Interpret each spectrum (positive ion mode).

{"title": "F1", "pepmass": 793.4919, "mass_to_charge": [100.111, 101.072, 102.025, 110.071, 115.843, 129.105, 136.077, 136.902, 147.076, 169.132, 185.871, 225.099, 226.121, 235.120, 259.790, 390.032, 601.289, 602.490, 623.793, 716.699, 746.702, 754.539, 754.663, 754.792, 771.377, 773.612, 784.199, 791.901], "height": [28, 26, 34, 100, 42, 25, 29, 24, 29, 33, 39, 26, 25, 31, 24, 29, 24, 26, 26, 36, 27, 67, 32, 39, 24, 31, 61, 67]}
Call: Fragments with one fitting formula: 147.076 C5H11N2O3+, 110.071 C5H8N3+. Often a marker: 110.071 (histidine immonium); isomers are possible. The spectrum may be mixed. Observed at 14.1 min. Energy setting: 15.

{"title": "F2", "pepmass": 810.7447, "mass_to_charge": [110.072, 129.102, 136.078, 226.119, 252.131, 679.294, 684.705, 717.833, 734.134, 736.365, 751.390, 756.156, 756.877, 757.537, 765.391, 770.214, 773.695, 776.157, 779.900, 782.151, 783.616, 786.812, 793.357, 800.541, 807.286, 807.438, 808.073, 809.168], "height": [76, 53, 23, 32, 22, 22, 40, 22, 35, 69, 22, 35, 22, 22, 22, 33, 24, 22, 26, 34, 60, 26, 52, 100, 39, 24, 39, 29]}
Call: Fragments with one fitting formula: 129.102 C6H13N2O+. The spectrum may be mixed. Observed at 14.0 min. Energy setting: 15.

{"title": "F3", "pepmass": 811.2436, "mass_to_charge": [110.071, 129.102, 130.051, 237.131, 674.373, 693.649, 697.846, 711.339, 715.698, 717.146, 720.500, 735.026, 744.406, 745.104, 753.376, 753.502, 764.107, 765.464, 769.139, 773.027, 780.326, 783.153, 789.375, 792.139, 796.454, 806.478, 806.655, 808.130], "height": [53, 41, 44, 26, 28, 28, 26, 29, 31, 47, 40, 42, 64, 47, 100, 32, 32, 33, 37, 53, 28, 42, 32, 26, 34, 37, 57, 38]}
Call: Fragments with one fitting formula: 129.102 C6H13N2O+, 110.071 C5H8N3+. Often a marker: 110.071 (histidine immonium); isomers are possible. The spectrum may be mixed. Observed at 13.7 min. Energy setting: 15.

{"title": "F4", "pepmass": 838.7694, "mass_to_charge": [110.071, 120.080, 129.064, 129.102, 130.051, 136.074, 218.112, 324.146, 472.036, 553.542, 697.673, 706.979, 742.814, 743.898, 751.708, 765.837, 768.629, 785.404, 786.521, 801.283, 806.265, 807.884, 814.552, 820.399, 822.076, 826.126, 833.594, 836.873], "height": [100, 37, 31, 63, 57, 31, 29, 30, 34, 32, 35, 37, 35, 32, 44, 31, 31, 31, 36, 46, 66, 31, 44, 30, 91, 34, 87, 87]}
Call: Fragments with one fitting formula: 120.080 C8H10N+, 110.071 C5H8N3+. Often a marker: 120.080 (phenylalanine immonium), 110.071 (histidine immonium); isomers are possible. The spectrum may be mixed. Observed at 14.0 min. Energy setting: 15.

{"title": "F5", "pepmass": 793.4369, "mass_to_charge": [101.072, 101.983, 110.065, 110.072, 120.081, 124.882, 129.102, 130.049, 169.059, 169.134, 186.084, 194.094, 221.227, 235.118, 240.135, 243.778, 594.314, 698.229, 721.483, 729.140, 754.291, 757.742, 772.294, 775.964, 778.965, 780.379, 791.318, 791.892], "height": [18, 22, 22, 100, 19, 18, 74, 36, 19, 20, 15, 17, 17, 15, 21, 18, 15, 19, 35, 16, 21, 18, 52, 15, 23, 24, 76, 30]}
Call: Fragments with one fitting formula: 129.102 C6H13N2O+, 120.081 C8H10N+. Often a marker: 120.081 (phenylalanine immonium); isomers are possible. The spectrum may be mixed. Observed at 14.0 min. Energy setting: 15.

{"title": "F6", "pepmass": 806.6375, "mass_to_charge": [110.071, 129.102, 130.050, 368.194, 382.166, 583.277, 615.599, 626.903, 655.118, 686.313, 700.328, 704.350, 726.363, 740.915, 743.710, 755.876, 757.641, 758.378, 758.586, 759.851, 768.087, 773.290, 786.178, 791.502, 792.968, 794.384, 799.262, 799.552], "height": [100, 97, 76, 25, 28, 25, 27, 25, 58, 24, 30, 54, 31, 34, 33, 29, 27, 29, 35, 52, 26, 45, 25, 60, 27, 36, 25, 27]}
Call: Fragments with one fitting formula: 130.050 C5H8NO3+, 110.071 C5H8N3+. Often a marker: 110.071 (histidine immonium); isomers are possible. The spectrum may be mixed. Observed at 13.8 min. Energy setting: 15.

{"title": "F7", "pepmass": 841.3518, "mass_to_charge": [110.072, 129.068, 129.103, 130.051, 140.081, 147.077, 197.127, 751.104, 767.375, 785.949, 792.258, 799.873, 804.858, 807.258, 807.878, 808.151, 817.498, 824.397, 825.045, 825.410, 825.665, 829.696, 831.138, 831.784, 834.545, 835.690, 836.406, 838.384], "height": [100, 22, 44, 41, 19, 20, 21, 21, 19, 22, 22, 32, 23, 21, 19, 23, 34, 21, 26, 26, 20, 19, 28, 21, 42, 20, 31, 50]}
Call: Reads as multiply charged ion. Another ion of the same compound would help confirm this. (p = 0.90) The spectrum may be mixed. Observed at 13.9 min. Energy setting: 15.

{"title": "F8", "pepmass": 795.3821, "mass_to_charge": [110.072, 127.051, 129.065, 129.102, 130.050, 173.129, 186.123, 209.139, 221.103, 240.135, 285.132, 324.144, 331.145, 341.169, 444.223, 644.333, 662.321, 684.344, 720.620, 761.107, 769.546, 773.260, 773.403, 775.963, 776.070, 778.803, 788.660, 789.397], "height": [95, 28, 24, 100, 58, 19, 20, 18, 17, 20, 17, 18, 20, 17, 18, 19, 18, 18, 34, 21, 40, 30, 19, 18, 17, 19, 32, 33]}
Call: Fragments with one fitting formula: 173.129 C8H17N2O2+, 130.050 C5H8NO3+, 129.102 C6H13N2O+, 127.051 C5H7N2O2+. The spectrum may be mixed. Observed at 14.0 min. Energy setting: 15.

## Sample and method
Instrument: Waters SYNAPT G2-S
